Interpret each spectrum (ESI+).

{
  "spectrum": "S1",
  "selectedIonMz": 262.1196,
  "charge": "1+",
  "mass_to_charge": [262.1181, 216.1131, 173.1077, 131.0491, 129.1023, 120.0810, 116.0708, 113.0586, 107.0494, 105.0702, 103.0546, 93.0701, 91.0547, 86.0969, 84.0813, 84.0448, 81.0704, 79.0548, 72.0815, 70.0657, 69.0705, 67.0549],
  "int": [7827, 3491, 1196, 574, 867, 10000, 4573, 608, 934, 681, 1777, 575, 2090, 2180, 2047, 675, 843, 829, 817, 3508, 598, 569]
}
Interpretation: Small ions: 173.1077 C11H13N2+, 120.0810 C8H10N+, 116.0708 C5H10NO2+, 107.0494 C7H7O+, 105.0702 C8H9+, 103.0546 C8H7+, 93.0701 C7H9+, 91.0547 C7H7+, 86.0969 C5H12N+, 84.0813 C5H10N+, 84.0448 C4H6NO+, 81.0704 C6H9+, 79.0548 C6H7+, 72.0815 C4H10N+, 70.0657 C4H8N+, 69.0705 C5H9+, 67.0549 C5H7+. Formula candidates: C11H21NO4P+ (score 0.37, explains 81%). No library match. Eluted at 2.1 min.

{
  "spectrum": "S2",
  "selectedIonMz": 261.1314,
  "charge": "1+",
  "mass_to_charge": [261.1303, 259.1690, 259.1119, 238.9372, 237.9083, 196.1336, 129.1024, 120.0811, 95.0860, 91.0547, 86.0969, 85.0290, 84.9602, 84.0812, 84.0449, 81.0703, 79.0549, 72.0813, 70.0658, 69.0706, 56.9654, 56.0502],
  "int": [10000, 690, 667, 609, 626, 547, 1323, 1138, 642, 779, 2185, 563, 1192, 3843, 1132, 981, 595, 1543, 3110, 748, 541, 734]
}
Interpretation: Small ions: 120.0811 C8H10N+, 95.0860 C7H11+, 91.0547 C7H7+, 86.0969 C5H12N+, 84.0812 C5H10N+, 84.0449 C4H6NO+, 81.0703 C6H9+, 79.0549 C6H7+, 72.0813 C4H10N+, 70.0658 C4H8N+, 69.0706 C5H9+, 56.0502 C3H6N+. No confident formula. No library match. Eluted at 2.0 min.

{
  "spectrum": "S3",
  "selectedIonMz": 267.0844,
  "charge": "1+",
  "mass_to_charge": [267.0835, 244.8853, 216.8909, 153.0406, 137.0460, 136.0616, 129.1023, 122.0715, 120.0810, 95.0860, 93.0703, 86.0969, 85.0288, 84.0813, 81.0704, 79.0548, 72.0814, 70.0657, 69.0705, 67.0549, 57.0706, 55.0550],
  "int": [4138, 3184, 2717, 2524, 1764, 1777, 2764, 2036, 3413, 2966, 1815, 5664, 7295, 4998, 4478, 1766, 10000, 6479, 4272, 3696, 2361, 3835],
  "annotation": ["C12H12N4NaO2+ precursor", "", "", "C5H5N4O2+", "C5H5N4O+", "", "", "C6H8N3+", "C8H10N+", "", "C7H9+", "", "C4H5O2+", "", "C6H9+", "C6H7+", "", "C4H8N+", "C5H9+", "C5H7+", "C4H9+", "C4H7+"]
}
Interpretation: Composition C12H12N4NaO2+; not identified further. Likely class: Pyridines and derivatives. Another ion of the same compound would help confirm this. Eluted at 2.0 min.

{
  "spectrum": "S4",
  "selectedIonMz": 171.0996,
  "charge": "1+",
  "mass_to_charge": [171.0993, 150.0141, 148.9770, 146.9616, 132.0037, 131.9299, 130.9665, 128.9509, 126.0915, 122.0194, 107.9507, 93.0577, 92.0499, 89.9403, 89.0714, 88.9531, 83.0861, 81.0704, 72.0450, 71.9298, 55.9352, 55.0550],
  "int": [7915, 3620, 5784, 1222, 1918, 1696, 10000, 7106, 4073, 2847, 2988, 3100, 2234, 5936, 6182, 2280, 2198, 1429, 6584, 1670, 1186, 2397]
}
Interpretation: Tentative composition C12H12N+. What was isolated is the M+1 isotope of that ion. Eluted at 2.1 min.

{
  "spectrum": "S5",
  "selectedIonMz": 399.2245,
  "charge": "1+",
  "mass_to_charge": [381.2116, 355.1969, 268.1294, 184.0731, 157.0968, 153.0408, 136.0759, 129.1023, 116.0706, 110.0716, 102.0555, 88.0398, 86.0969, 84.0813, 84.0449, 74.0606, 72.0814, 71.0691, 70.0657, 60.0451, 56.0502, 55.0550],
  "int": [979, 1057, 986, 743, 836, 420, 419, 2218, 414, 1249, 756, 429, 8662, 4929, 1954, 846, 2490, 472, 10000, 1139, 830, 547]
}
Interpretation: Small ions: 110.0716 C5H8N3+, 102.0555 C4H8NO2+, 86.0969 C5H12N+, 84.0813 C5H10N+, 84.0449 C4H6NO+, 74.0606 C3H8NO+, 72.0814 C4H10N+, 70.0657 C4H8N+, 60.0451 C2H6NO+, 56.0502 C3H6N+, 55.0550 C4H7+. No confident formula. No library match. Eluted at 2.1 min.

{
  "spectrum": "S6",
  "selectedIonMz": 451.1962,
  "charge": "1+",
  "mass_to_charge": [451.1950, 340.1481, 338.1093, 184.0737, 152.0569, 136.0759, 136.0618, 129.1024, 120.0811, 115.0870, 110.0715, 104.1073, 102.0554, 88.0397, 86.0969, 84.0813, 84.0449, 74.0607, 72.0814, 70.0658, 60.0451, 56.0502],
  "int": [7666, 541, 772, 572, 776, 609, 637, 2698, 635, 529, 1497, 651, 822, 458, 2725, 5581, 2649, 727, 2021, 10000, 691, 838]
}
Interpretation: Small ions: 136.0759 C8H10NO+, 120.0811 C8H10N+, 115.0870 C5H11N2O+, 110.0715 C5H8N3+, 104.1073 C5H14NO+, 102.0554 C4H8NO2+, 86.0969 C5H12N+, 84.0813 C5H10N+, 84.0449 C4H6NO+, 74.0607 C3H8NO+, 72.0814 C4H10N+, 70.0658 C4H8N+, 60.0451 C2H6NO+, 56.0502 C3H6N+. Formula candidates: C24H27N4O5+ (score 0.18, explains 86%). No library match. Eluted at 2.1 min.

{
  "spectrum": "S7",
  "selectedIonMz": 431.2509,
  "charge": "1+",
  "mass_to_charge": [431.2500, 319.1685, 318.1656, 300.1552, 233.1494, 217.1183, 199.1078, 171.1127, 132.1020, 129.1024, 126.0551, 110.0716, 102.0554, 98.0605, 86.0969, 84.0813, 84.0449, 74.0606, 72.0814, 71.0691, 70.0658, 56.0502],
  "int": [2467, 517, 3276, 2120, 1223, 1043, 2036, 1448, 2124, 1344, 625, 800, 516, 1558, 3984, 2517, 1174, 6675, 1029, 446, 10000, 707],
  "annotation": ["C19H35N4O7+ precursor", "", "C13H24N3O6+", "C13H22N3O5+", "C10H21N2O4+", "C9H17N2O4+", "C9H15N2O3+", "C8H15N2O2+", "C6H14NO2+", "C6H13N2O+", "C6H8NO2+", "C5H8N3+", "C4H8NO2+", "C5H8NO+", "C5H12N+", "C5H10N+", "C4H6NO+", "C3H8NO+", "C4H10N+", "", "C4H8N+", "C3H6N+"]
}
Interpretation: Likely formula C19H34N4O7 ([M+H]+, ion C19H35N4O7+). Eluted at 2.1 min.
Chance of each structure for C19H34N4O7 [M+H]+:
  CCC(C)C(NC(=O)C(NC(=O)C1CCCN1C(=O)C(N)C(C)O)C(C)O)C(=O)O (in silico) (7%)
  CC(C)CC(NC(=O)C(NC(=O)C1CCCN1C(=O)C(N)C(C)O)C(C)O)C(=O)O (in silico) (6%)
  none of these (87%)

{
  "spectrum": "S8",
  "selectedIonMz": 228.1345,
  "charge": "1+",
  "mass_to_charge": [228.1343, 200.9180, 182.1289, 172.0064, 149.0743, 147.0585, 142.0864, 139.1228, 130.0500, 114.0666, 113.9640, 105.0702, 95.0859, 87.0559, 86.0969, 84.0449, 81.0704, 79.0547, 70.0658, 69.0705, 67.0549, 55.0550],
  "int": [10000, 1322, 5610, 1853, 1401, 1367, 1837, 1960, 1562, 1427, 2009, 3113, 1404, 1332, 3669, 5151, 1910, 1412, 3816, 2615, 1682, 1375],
  "annotation": ["C10H18N3O3+ precursor", "", "C9H16N3O+ (loss of CH2O2)", "", "", "", "C7H12NO2+ (loss of C3H6N2O)", "C8H15N2+ (loss of C2H3NO3)", "C5H8NO3+ (loss of C5H10N2)", "C4H8N3O+", "", "C8H9+", "C7H11+", "C3H7N2O+", "C5H12N+", "C4H6NO+", "C6H9+", "C6H7+", "C4H8N+", "C5H9+", "C5H7+", "C4H7+"]
}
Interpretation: Tentative composition C10H18N3O3+. The call may need more than this one scan. Eluted at 2.0 min.

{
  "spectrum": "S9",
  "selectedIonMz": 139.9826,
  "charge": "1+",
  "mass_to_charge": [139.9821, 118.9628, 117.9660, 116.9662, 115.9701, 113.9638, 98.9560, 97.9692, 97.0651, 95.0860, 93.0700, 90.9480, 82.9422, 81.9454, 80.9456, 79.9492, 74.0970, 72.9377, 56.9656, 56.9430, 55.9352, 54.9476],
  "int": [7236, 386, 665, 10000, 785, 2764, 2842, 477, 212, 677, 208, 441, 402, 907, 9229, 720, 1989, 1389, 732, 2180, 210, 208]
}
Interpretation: Likely inorganic or metal-containing ion. Eluted at 2.0 min.

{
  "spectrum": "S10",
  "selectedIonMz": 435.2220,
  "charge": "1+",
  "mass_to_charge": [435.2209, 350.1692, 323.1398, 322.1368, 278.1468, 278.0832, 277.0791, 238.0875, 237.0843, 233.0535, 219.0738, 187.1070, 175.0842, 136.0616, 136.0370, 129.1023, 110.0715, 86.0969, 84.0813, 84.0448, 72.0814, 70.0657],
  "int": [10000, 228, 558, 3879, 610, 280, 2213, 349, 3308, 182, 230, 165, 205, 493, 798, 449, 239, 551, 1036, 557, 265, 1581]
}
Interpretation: Small ions: 110.0715 C5H8N3+, 86.0969 C5H12N+, 84.0813 C5H10N+, 84.0448 C4H6NO+, 72.0814 C4H10N+, 70.0657 C4H8N+. No confident formula. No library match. Eluted at 2.0 min.

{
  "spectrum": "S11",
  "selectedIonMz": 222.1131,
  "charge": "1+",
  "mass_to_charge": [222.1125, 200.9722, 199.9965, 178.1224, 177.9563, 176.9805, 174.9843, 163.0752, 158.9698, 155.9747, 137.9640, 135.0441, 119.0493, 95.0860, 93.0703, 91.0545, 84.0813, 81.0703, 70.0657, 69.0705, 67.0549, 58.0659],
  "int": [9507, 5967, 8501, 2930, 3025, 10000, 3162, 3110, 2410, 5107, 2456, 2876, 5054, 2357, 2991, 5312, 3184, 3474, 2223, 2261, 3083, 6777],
  "annotation": ["C12H16NO3+ precursor", "", "", "C11H16NO+ (loss of CO2)", "", "", "", "C10H11O2+ (loss of C2H5NO)", "", "", "", "C8H7O2+ (loss of C4H9NO)", "C8H7O+", "C7H11+", "C7H9+", "C7H7+", "C5H10N+", "C6H9+", "C4H8N+", "C5H9+", "C5H7+", "C3H8N+"]
}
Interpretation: Tentative composition C12H16NO3+. A better scan would help confirm this. Eluted at 2.1 min.

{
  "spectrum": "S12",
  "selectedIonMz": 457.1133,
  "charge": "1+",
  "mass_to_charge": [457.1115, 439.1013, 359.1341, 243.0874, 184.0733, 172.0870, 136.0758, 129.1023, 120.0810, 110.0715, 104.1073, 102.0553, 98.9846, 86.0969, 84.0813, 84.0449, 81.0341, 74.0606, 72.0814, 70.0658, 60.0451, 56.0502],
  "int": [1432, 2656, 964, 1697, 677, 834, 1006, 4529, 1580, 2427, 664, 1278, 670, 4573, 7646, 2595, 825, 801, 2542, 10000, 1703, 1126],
  "annotation": ["C17H22N4O9P+ precursor", "C17H20N4O8P+ (loss of H2O)", "", "", "C5H15NO4P+", "C10H10N3+", "C8H10NO+", "C6H13N2O+", "C8H10N+", "C5H8N3+", "C5H14NO+", "C4H8NO2+", "H4O4P+", "C5H12N+", "C5H10N+", "C4H6NO+", "C5H5O+", "C3H8NO+", "C4H10N+", "C4H8N+", "C2H6NO+", "C3H6N+"]
}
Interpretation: [M+H]+ of C17H21N4O9P; best candidate, uncertain: flavin mononucleotide, Cc1cc2nc3c(O)nc(=O)nc-3n(CC(O)C(O)C(O)COP(=O)(O)O)c2cc1C. Likely class: Pteridines and derivatives. Eluted at 2.1 min.
Chance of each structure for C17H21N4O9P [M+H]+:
  flavin mononucleotide, Cc1cc2nc3c(O)nc(=O)nc-3n(CC(O)C(O)C(O)COP(=O)(O)O)c2cc1C (60%)
  Cc1cc2nc3c(=O)[nH]c(=O)nc-3n(CC(O)C(OP(=O)(O)O)C(O)CO)c2cc1C (14%)
  Cc1cc2nc3c(=O)[nH]c(=O)nc-3n(CC(O)C(O)C(CO)OP(=O)(O)O)c2cc1C (9%)
  Cc1ccc2c(nc3c(=O)[nH]c(=O)nc-3n2CC(O)C(O)C(O)COP(=O)(O)O)c1C (6%)
  Cc1cc2nc3c(=O)n(P(=O)(O)O)c(=O)nc-3n(CC(O)C(O)C(O)CO)c2cc1C (5%)
  none of these (6%)

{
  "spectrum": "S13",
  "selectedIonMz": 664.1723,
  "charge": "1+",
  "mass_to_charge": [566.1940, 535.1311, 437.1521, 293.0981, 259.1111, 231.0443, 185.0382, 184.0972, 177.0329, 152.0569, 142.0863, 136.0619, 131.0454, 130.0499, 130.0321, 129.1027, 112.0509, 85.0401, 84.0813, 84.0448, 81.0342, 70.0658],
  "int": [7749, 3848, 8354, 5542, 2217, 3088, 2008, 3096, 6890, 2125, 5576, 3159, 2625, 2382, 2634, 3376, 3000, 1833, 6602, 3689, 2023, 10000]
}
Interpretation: Neutral losses: C5H7NO3 to 535.1311. Small ions: 130.0499 C5H8NO3+, 129.1027 C6H13N2O+, 112.0509 C4H6N3O+, 85.0401 C3H5N2O+, 84.0813 C5H10N+, 84.0448 C4H6NO+, 81.0342 C5H5O+, 70.0658 C4H8N+. No confident formula. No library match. Eluted at 2.0 min.

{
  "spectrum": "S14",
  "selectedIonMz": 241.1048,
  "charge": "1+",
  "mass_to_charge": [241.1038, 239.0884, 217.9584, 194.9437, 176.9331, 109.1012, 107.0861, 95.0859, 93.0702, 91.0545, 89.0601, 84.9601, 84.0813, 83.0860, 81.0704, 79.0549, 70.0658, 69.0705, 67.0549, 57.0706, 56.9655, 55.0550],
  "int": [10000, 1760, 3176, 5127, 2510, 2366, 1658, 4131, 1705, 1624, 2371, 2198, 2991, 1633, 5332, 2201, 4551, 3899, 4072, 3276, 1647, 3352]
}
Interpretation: Small ions: 109.1012 C8H13+, 95.0859 C7H11+, 91.0545 C7H7+, 89.0601 C4H9O2+, 84.0813 C5H10N+, 83.0860 C6H11+, 81.0704 C6H9+, 79.0549 C6H7+, 70.0658 C4H8N+, 69.0705 C5H9+, 67.0549 C5H7+, 57.0706 C4H9+, 55.0550 C4H7+. No confident formula. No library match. Eluted at 2.0 min.

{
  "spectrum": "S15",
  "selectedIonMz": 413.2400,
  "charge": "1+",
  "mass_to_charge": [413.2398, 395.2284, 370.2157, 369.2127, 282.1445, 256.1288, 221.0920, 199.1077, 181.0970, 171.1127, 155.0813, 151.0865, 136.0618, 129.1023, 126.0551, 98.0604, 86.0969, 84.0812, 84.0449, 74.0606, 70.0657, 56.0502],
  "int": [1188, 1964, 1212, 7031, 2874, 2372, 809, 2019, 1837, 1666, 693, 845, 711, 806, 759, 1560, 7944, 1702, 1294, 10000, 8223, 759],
  "annotation": ["C19H33N4O6+ precursor", "C19H31N4O5+ (loss of H2O)", "", "C17H29N4O5+ (loss of C2H4O)", "C13H20N3O4+", "C11H18N3O4+", "C11H13N2O3+", "C9H15N2O3+", "C9H13N2O2+", "C8H15N2O2+", "C7H11N2O2+", "C8H11N2O+", "C4H10NO4+", "C6H13N2O+", "C6H8NO2+", "C5H8NO+", "C5H12N+", "C5H10N+", "C4H6NO+", "C3H8NO+", "C4H8N+", "C3H6N+"]
}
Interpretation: Tentative composition C19H33N4O6+. Eluted at 2.0 min.

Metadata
Sample origin: Mus musculus
Instrument: Q Exactive
Study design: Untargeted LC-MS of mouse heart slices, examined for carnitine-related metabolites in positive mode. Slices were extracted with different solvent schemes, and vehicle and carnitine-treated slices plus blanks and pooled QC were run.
This injection: material: heart slices; latitude and longitude as deposited: 35.19 N, 97.44 W; extract: methanol-water (1:1); method: C8 column, positive mode, Q Exactive
Project: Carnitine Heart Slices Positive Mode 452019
